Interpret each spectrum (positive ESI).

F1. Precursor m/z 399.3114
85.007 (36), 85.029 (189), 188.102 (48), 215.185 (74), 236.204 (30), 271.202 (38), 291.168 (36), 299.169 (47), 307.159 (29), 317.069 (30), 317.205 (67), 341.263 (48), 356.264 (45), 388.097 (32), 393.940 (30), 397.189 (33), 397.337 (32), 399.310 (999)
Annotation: Low-mass fragments fit 85.029 C4H5O2+. tR 396 s.

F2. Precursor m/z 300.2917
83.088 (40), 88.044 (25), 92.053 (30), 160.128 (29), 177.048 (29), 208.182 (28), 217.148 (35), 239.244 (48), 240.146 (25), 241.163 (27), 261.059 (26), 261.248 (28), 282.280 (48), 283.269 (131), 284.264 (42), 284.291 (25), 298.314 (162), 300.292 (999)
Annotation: Ion formula C18H38NO2+; adduct and structure open. tR 396 s.

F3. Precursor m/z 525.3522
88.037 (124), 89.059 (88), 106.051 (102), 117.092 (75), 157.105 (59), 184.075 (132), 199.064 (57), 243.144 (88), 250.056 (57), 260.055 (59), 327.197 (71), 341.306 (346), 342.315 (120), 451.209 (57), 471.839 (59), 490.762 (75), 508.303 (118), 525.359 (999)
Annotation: Low-mass fragments fit 117.092 C6H13O2+, 106.051 C3H8NO3+. tR 399 s.

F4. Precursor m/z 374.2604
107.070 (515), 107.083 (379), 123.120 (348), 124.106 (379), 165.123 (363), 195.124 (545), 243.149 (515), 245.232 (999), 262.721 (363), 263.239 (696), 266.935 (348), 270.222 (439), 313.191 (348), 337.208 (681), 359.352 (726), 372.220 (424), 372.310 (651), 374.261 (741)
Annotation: Low-mass fragments fit 165.123 C6H17N2O3+, 107.070 C4H11O3+. tR 406 s.

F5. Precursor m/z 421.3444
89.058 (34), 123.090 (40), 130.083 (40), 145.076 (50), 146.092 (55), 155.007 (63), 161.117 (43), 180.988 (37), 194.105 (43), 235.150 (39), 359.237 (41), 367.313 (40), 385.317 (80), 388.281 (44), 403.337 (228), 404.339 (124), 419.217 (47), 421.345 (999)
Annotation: Neutral losses: 3 H2O to 367.313. Low-mass fragments fit 146.092 C5H12N3O2+, 145.076 C9H9N2+. tR 407 s.

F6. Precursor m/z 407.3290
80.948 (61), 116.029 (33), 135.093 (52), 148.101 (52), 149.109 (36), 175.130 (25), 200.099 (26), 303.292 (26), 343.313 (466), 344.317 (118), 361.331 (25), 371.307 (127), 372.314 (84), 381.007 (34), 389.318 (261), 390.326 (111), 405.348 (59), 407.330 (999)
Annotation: Neutral losses: H2O to 389.318, 2 H2O to 371.307, CH2O2 + H2O to 343.313. Formula candidates: C24H43N2O3+ 0.55; C22H48O4P+ 0.29. If right, neutral C24H42N2O3, [M+H]+. Assuming C24H43N2O3+: fragments: 389.318 C24H41N2O2+, 371.307 C24H39N2O+, 343.313 C23H39N2+, 149.109 C9H13N2+. tR 408 s.

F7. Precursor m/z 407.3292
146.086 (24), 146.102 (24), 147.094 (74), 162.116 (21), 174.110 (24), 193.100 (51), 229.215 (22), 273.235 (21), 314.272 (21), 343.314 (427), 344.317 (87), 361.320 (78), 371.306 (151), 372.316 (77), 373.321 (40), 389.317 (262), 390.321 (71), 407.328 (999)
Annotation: Neutral losses: H2O to 389.317, CH2O2 + H2O to 343.314. Formula candidates: C24H43N2O3+ 0.79; C22H48O4P+ 0.20. If right, neutral C24H42N2O3, [M+H]+. Assuming C24H43N2O3+: fragment formulas: 389.317 C24H41N2O2+, 371.306 C24H39N2O+, 361.320 C23H41N2O+, 343.314 C23H39N2+, 314.272 C18H36NO3+, 273.235 C18H29N2+, 229.215 C14H29O2+. tR 409 s.

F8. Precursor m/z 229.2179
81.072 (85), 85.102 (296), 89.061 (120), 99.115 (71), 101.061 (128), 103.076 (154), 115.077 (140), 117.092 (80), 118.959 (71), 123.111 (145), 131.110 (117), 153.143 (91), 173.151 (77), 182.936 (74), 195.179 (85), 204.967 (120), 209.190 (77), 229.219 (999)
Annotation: Low-mass fragments fit 103.076 C5H11O2+, 101.061 C5H9O2+, 89.061 C4H9O2+, 85.102 C6H13+. Commonly read as 89.061 (polyethylene glycol unit), though other structures fit. tR 409 s.

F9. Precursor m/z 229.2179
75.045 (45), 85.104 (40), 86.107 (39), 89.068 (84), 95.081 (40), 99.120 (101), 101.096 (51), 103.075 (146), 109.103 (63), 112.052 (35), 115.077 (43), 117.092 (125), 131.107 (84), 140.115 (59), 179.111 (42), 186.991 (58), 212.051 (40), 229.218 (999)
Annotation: Ion formula C14H29O2+; adduct and structure open. This scan alone may not settle the call. tR 411 s.

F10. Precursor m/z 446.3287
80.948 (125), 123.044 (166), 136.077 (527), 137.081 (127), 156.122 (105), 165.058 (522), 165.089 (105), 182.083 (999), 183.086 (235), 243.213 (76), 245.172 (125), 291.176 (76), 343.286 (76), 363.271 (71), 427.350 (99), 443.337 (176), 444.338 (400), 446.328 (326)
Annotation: Ion formula C27H44NO4+; adduct and structure open. Much of the strong signal is not assigned to this ion. tR 411 s.

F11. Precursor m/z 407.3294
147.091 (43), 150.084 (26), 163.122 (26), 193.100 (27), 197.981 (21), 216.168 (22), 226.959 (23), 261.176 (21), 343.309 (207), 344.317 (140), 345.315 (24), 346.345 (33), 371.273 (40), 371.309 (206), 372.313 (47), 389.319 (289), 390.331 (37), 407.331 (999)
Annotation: Neutral losses: H2O to 389.319, 2 H2O to 371.309. Formula candidates: C24H43N2O3+ 0.41. tR 413 s.

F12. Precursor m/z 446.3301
81.064 (44), 119.050 (120, C8H7O+), 136.077 (548, C8H10NO+), 136.103 (62), 137.936 (52), 152.112 (48), 165.058 (421, C12H7N+•), 180.893 (74), 182.082 (999, C9H12NO3+), 183.090 (100, C9H13NO3+•), 191.107 (46, C12H15O2+), 264.266 (54), 399.948 (62), 400.317 (62), 415.027 (50), 430.346 (68), 444.332 (96), 446.324 (307, precursor)
Annotation: Ion formula C27H44NO4+; adduct and structure open. Class: Carboxylic acids and derivatives. This scan alone may not settle the call. tR 415 s.

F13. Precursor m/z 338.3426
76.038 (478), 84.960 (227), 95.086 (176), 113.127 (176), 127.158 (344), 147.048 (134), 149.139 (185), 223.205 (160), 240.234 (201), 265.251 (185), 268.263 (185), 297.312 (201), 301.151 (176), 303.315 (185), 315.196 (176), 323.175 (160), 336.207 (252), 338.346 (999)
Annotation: Best ion formula, uncertain: C22H44NO+. This scan alone may not settle the call. tR 419 s.

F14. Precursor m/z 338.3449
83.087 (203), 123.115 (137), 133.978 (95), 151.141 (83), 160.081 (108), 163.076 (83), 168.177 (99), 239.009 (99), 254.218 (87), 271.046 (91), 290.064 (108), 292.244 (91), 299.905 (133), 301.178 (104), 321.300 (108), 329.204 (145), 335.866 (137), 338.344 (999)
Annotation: Best ion formula, uncertain: C22H44NO+. This scan alone may not settle the call. tR 420 s.

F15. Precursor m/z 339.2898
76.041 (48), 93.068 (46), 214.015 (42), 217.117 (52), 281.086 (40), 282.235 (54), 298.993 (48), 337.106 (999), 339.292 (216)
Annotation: Best ion formula, uncertain: C21H39O3+. This scan alone may not settle the call. Much of the strong signal is not assigned to this ion. tR 443 s.

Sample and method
Sample origin: Homo sapiens
Mass spectrometer: impact
Sample metadata: material: feces; clinical group: healthy; method: C18 reverse phase, ESI positive, Maxis Impact HD; time: day 2; extract: ethanol-water (9:1)
Study: Malawi Legume Study
